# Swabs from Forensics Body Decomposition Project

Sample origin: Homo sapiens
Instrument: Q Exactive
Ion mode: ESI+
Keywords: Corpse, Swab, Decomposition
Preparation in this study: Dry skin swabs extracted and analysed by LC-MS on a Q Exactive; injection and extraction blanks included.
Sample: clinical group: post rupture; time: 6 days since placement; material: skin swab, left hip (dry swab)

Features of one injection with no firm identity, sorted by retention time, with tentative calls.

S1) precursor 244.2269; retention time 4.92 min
VS >70%: 244.2269 [C14H30NO2+ (precursor)]
S 30-70%: 227.2003 [C14H27O2+ (NH3 lost)]
M 10-30%: 202.2162 [C12H28NO+ (C2H2O lost)]; 198.2216 [C13H28N+ (CH2O2 lost)]; 95.0859 [C7H11+ (C7H19NO2 lost)]; 81.0705 [C6H9+ (C8H21NO2 lost)]; 226.2163 [C14H28NO+ (H2O lost)]; 109.1016 [C8H13+ (C6H17NO2 lost)]; 123.1170 [C9H15+ (C5H15NO2 lost)]; 79.0548 [C6H7+ (C8H23NO2 lost)]; 85.1017 [C6H13+ (C8H17NO2 lost)]; 83.0861 [C6H11+ (C8H19NO2 lost)]; 85.0652 [C5H9O+ (C9H21NO lost)]; 228.2041
W <10%: 107.0860 [C8H11+ (C6H19NO2 lost)]; 226.1814; 183.1748 [C12H23O+ (C2H7NO lost)]; 97.1015 [C7H13+ (C7H17NO2 lost)]; 124.1204; 187.2274; 125.0974 [C8H13O+ (C6H17NO lost)]; 82.0745; 184.2082 [C12H26N+ (C2H4O2 lost)]; 203.2224; 199.2277; 141.1286 [C9H17O+ (C5H13NO lost)]; 128.1449 [C8H18N+ (C6H12O2 lost)]; 119.0872 [C9H11+ (C5H19NO2 lost)]; 96.0902; 91.0554 [C7H7+ (C7H23NO2 lost)]; 87.0453 [C4H7O2+ (C10H23N lost)]; 159.1953; 121.1025 [C9H13+ (C5H17NO2 lost)]; 185.1192; 187.1491; 163.1496
ID: C14H30NO2+; most likely C14H29NO2 as [M+H]+. No structure assigned.
Candidates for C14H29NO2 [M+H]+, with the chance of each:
N-lauroylethanolamine, CCCCCCCCCCCC(=O)NCCO, p=0.15
none of these, p=0.85

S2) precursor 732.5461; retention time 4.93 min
VS >70%: 117.0912 [C6H13O2+]
S 30-70%: 175.1328 [C9H19O3+]
M 10-30%: 89.0602 [C4H9O2+]; 81.0340 [C5H5O+]; 79.0548 [C6H7+]; 133.0860; 131.0855 [C10H11+]; 233.1744 [C12H25O4+]; 115.0756 [C6H11O2+]; 91.0547 [C7H7+]; 83.0497 [C5H7O+]; 105.0702 [C8H9+]; 81.0704 [C6H9+]
W <10%: 87.0446 [C4H7O2+]; 95.0496 [C6H7O+]; 93.0703 [C7H9+]; 297.1847 [C20H25O2+]; 95.0860 [C7H11+]; 357.2054 [C22H29O4+]; 117.0701 [C9H9+]; 447.3464; 97.0652 [C6H9O+]; 119.0857 [C9H11+]; 118.0944; 157.1011 [C12H13+]; 129.0699 [C10H9+]; 99.0808 [C6H11O+]; 107.0857 [C8H11+]; 145.1011 [C11H13+]; 133.1013; 107.0494 [C7H7O+]; 121.1013 [C9H13+]; 143.0856 [C11H11+]; 183.1167 [C14H15+]; 177.1122; 169.1012 [C13H13+]
ID: [M+NH4]+ of C36H74O13; best candidate, uncertain: PPG (12), CC(O)COC(C)COC(C)COC(C)COC(C)COC(C)COC(C)COC(C)COC(C)COC(C)COC(C)COC(C)CO. Class: Organooxygen compounds. This scan alone may not settle the call.
Candidates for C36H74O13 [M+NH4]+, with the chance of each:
PPG (12), CC(O)COC(C)COC(C)COC(C)COC(C)COC(C)COC(C)COC(C)COC(C)COC(C)COC(C)COC(C)CO, p=0.63
OCCCOCCCOCCCOCCCOCCCOCCCOCCCOCCCOCCCOCCCOCCCOCCCO, p=0.04
none of these, p=0.33

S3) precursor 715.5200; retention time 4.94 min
VS >70%: 117.0912 [C6H13O2+]
M 10-30%: 175.1328 [C9H19O3+]; 89.0602 [C4H9O2+]; 115.0756 [C6H11O2+]; 133.0859; 81.0340 [C5H5O+]; 79.0548 [C6H7+]; 87.0446 [C4H7O2+]
W <10%: 91.0546 [C7H7+]; 83.0497 [C5H7O+]; 81.0704 [C6H9+]; 233.1744 [C12H25O4+]; 447.3463; 131.0856 [C10H11+]; 105.0702 [C8H9+]; 97.0652 [C6H9O+]; 95.0496 [C6H7O+]; 93.0703 [C7H9+]; 99.0808 [C6H11O+]; 95.0859 [C7H11+]; 118.0945; 119.0857 [C9H11+]; 117.0702 [C9H9+]; 177.1121; 133.1013; 129.0700 [C10H9+]; 107.0494 [C7H7O+]; 107.0858; 157.1011; 101.0964; 145.1011; 121.1012; 102.0680; 176.1362; 123.0806; 143.0856
ID: [M+H]+ of C36H74O13; best candidate, uncertain: PPG (12), CC(O)COC(C)COC(C)COC(C)COC(C)COC(C)COC(C)COC(C)COC(C)COC(C)COC(C)COC(C)CO. Class: Organooxygen compounds. This scan alone may not settle the call.
Candidates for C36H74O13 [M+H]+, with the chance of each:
PPG (12), CC(O)COC(C)COC(C)COC(C)COC(C)COC(C)COC(C)COC(C)COC(C)COC(C)COC(C)COC(C)CO, p=0.61
none of these, p=0.39

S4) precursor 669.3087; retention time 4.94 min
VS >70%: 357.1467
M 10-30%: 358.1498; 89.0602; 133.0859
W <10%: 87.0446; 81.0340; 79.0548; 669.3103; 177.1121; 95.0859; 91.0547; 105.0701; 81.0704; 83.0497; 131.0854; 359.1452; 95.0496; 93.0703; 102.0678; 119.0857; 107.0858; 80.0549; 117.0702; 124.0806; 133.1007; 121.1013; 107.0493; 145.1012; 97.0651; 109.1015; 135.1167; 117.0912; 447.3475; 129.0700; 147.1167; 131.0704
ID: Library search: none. Ranked ion formulas (unconfirmed): C33H49O14+ 0.13. Low-mass fragments fit 89.0602 C4H9O2+, 87.0446 C4H7O2+.

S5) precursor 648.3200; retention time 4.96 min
VS >70%: 271.1689 [C18H23O2+]
S 30-70%: 89.0602 [C4H9O2+]; 133.0859
M 10-30%: 171.1166 [C13H15+]; 272.1724; 145.1010 [C11H13+]; 331.1902 [C20H27O4+]; 211.1479 [C16H19+]; 87.0445 [C4H7O2+]; 95.0859 [C7H11+]; 131.0855 [C10H11+]; 79.0548 [C6H7+]; 93.0703 [C7H9+]; 81.0704 [C6H9+]; 157.1010 [C12H13+]; 119.0856 [C9H11+]; 105.0702 [C8H9+]; 129.0700 [C10H9+]; 91.0546 [C7H7+]; 143.0854 [C11H11+]; 107.0858 [C8H11+]; 117.0700 [C9H9+]; 169.1008 [C13H13+]; 133.1013; 177.1121; 159.1166 [C12H15+]; 121.1012 [C9H13+]; 183.1166 [C14H15+]
W <10%: 102.0679; 83.0496 [C5H7O+]; 225.1636 [C17H21+]; 253.1586 [C18H21O+]; 81.0340 [C5H5O+]; 147.1168 [C11H15+]; 173.1327 [C13H17+]; 95.0495 [C6H7O+]
ID: Tentative composition C30H50NO14+.

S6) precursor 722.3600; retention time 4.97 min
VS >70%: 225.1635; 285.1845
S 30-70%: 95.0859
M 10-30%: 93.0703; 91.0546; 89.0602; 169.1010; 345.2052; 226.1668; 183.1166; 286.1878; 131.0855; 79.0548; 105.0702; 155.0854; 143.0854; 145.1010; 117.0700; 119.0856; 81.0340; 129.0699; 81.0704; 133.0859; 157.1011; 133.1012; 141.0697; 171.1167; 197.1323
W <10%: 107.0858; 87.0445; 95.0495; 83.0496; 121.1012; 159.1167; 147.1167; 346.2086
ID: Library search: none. Formula: undetermined. Low-mass fragments fit 89.0602 C4H9O2+, 87.0445 C4H7O2+, 81.0704 C6H9+, 79.0548 C6H7+.

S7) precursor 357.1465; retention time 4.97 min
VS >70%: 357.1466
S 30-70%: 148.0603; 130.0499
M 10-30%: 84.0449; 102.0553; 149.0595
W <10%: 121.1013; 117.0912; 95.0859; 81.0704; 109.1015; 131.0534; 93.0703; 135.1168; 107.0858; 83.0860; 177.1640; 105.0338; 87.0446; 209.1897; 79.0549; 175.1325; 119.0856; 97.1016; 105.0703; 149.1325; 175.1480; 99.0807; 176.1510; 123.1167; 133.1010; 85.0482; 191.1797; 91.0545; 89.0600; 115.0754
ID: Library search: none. Ranked ion formulas (unconfirmed): C19H21N2O5+ 0.09. Low-mass fragments fit 102.0553 C4H8NO2+, 84.0449 C4H6NO+, 83.0860 C6H11+, 81.0704 C6H9+.

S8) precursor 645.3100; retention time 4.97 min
VS >70%: 225.1635 [C17H21+]
S 30-70%: 285.1844 [C19H25O2+]; 89.0602 [C4H9O2+]; 95.0859 [C7H11+]; 93.0703 [C7H9+]; 87.0445 [C4H7O2+]; 91.0546 [C7H7+]
M 10-30%: 133.0859; 169.1010 [C13H13+]; 226.1668; 183.1167 [C14H15+]; 105.0701 [C8H9+]; 145.1011 [C11H13+]; 155.0854 [C12H11+]; 131.0855 [C10H11+]; 143.0854 [C11H11+]; 117.0700 [C9H9+]; 79.0548 [C6H7+]; 119.0857 [C9H11+]; 129.0699 [C10H9+]; 81.0704 [C6H9+]; 286.1877; 141.0697 [C11H9+]; 157.1010 [C12H13+]; 117.0912 [C6H13O2+]; 197.1323 [C15H17+]; 133.1012; 171.1168 [C13H15+]; 177.1121; 121.1013 [C9H13+]
W <10%: 107.0858 [C8H11+]; 159.1167 [C12H15+]; 95.0496 [C6H7O+]; 81.0340 [C5H5O+]; 147.1167 [C11H15+]; 109.1015 [C8H13+]
ID: Tentative composition C31H49O14+.

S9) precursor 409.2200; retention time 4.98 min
VS >70%: 409.2191 [C20H34NaO7+ (precursor)]
S 30-70%: 349.1982 [C18H30NaO5+ (C2H4O2 lost)]; 148.0603; 130.0499
M 10-30%: 149.1324 [C11H17+]; 289.1771 [C16H26NaO3+ (C4H8O4 lost)]; 84.0449; 189.1636; 231.1741; 133.1012; 95.0859 [C7H11+]; 93.0703 [C7H9+]; 81.0704 [C6H9+]; 102.0553; 350.2015; 107.0858 [C8H11+]; 351.1771; 173.1324; 199.1692 [C12H23O2+]; 95.0495 [C6H7O+]; 109.1014 [C8H13+]; 147.1167 [C11H15+]; 105.0702 [C8H9+]; 121.1013 [C9H13+]
W <10%: 79.0548 [C6H7+]; 119.0856 [C9H11+]; 91.0546 [C7H7+]; 291.1948; 131.0855 [C10H11+]; 229.1564 [C14H22NaO+ (C6H12O6 lost)]; 161.1324 [C12H17+]; 145.1012 [C11H13+]; 123.1170 [C9H15+]; 213.1635; 89.0601 [C4H9O2+]; 117.0699 [C9H9+]
ID: C20H34NaO7+; most likely C20H34O7 as [M+Na]+. No structure assigned. This scan alone may not settle the call.

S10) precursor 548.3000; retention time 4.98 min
VS >70%: 231.1741 [C16H23O+]
S 30-70%: 351.2161 [C20H31O5+ (C6H15NO6 lost)]; 173.1324 [C13H17+]; 89.0602 [C4H9O2+]; 95.0495 [C6H7O+]; 291.1950 [C18H27O3+]
M 10-30%: 133.0858; 213.1635 [C16H21+]; 133.1011; 131.0855 [C10H11+]; 189.1637 [C14H21+]; 232.1776; 119.0857 [C9H11+]; 95.0859 [C7H11+]; 145.1010 [C11H13+]; 117.0700 [C9H9+]; 352.2195; 147.1166 [C11H15+]; 105.0702 [C8H9+]; 81.0704 [C6H9+]; 107.0858 [C8H11+]; 157.1009 [C12H13+]; 87.0446 [C4H7O2+]; 171.1167 [C13H15+]; 411.2371 [C22H35O7+ (C4H11NO4 lost)]; 161.1324 [C12H17+]; 93.0703 [C7H9+]; 91.0546 [C7H7+]; 159.1167 [C12H15+]; 121.1013 [C9H13+]
W <10%: 143.0854 [C11H11+]; 79.0548 [C6H7+]; 83.0497 [C5H7O+]; 149.0959 [C10H13O+]; 187.1480 [C14H19+]; 147.0804 [C10H11O+]
ID: C26H46NO11+; most likely C26H42O11 as [M+NH4]+. No structure assigned. This scan alone may not settle the call.

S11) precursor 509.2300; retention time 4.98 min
VS >70%: 509.2346 [C24H38NaO10+ (precursor)]
S 30-70%: 449.2131 [C22H34NaO8+ (C2H4O2 lost)]
M 10-30%: 389.1926; 329.1718 [C18H26NaO4+ (C6H12O6 lost)]; 89.0602 [C4H9O2+]; 133.0859; 450.2160; 95.0860 [C7H11+]
W <10%: 81.0704 [C6H9+]; 390.1958; 187.1481; 87.0445 [C4H7O2+]; 99.0444 [C5H7O2+]; 109.1015 [C8H13+]; 145.1011 [C11H13+]; 135.0804 [C9H11O+]; 269.1511 [C16H22NaO2+]; 107.0858 [C8H11+]; 105.0701 [C8H9+]; 93.0703 [C7H9+]; 131.0855 [C10H11+]; 119.0856 [C9H11+]; 330.1754; 147.1167 [C11H15+]; 247.1727; 133.1010; 121.1012 [C9H13+]; 91.0546 [C7H7+]; 79.0549 [C6H7+]; 177.1121; 117.0701 [C9H9+]; 451.2326; 159.1167 [C12H15+]; 83.0861 [C6H11+]; 97.1016 [C7H13+]; 101.0601 [C5H9O2+]
ID: C24H38NaO10+; most likely C24H38O10 as [M+Na]+. No structure assigned. This scan alone may not settle the call.

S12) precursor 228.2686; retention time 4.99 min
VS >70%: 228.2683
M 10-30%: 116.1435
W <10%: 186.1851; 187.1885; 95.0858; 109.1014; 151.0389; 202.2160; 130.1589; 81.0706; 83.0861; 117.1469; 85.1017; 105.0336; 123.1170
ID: Composition C15H34N+; not identified further.

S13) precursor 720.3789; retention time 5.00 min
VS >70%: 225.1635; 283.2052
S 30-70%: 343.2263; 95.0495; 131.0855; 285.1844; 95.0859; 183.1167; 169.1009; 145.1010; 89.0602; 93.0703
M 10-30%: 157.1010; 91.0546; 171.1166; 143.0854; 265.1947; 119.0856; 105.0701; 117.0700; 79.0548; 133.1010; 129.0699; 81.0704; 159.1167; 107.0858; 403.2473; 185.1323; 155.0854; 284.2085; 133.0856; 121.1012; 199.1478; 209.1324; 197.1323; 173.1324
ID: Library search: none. Ranked ion formulas (unconfirmed): C34H58NO15+ 0.17. Low-mass fragments fit 89.0602 C4H9O2+, 81.0704 C6H9+, 79.0548 C6H7+.

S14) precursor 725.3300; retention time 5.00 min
VS >70%: 725.3342 [C43H49O10+ (precursor)]
S 30-70%: 665.3130 [C41H45O8+ (C2H4O2 lost)]; 89.0602
M 10-30%: 605.2921 [C39H41O6+ (C4H8O4 lost)]; 545.2713 [C37H37O4+ (C6H12O6 lost)]; 485.2498; 133.0873; 425.2289; 93.0703 [C7H9+]; 95.0859 [C7H11+]; 105.0702 [C8H9+]; 79.0548 [C6H7+]; 225.1635 [C17H21+]; 91.0546 [C7H7+]; 131.0855 [C10H11+]; 666.3159; 95.0495 [C6H7O+]; 81.0340 [C5H5O+]; 81.0704 [C6H9+]; 119.0856 [C9H11+]; 339.2527 [C20H35O4+]; 117.0700 [C9H9+]; 87.0446 [C4H7O2+]; 145.1010 [C11H13+]; 133.1026; 606.2957; 667.2958 [C40H43O9+ (C3H6O lost)]; 107.0858 [C8H11+]; 129.0699 [C10H9+]; 365.2082 [C24H29O3+]; 169.1030 [C13H13+]; 157.1010 [C12H13+]; 83.0496 [C5H7O+]; 143.0854 [C11H11+]; 121.1012 [C9H13+]
W <10%: 183.1167 [C14H15+]
ID: Tentative composition C43H49O10+.

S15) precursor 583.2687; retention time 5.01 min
VS >70%: 583.2712 [C27H44NaO12+ (precursor)]
S 30-70%: 523.2497 [C25H40NaO10+ (C2H4O2 lost)]
M 10-30%: 463.2273 [C23H36NaO8+ (C4H8O4 lost)]; 89.0591 [C4H9O2+]; 145.1010 [C11H13+]; 201.1635; 403.2067 [C21H32NaO6+ (C6H12O6 lost)]; 131.0855 [C10H11+]; 524.2526; 159.1166 [C12H15+]; 133.0846; 343.1871 [C19H28NaO4+]; 119.0856 [C9H11+]; 95.0859 [C7H11+]; 93.0702 [C7H9+]; 91.0546 [C7H7+]; 117.0700 [C9H9+]; 81.0695 [C6H9+]; 105.0701 [C8H9+]
W <10%: 133.0999; 107.0858 [C8H11+]; 87.0435 [C4H7O2+]; 173.1322; 464.2312; 121.1012 [C9H13+]; 79.0538 [C6H7+]; 147.1167 [C11H15+]; 197.1899 [C13H25O+]; 261.1844; 95.0495 [C6H7O+]; 404.2105; 109.1014 [C8H13+]; 177.1121; 143.1066 [C8H15O2+]; 283.1660 [C17H24NaO2+]; 225.1635
ID: C27H44NaO12+; most likely C27H44O12 as [M+Na]+. No structure assigned. This ion alone may not settle the call.
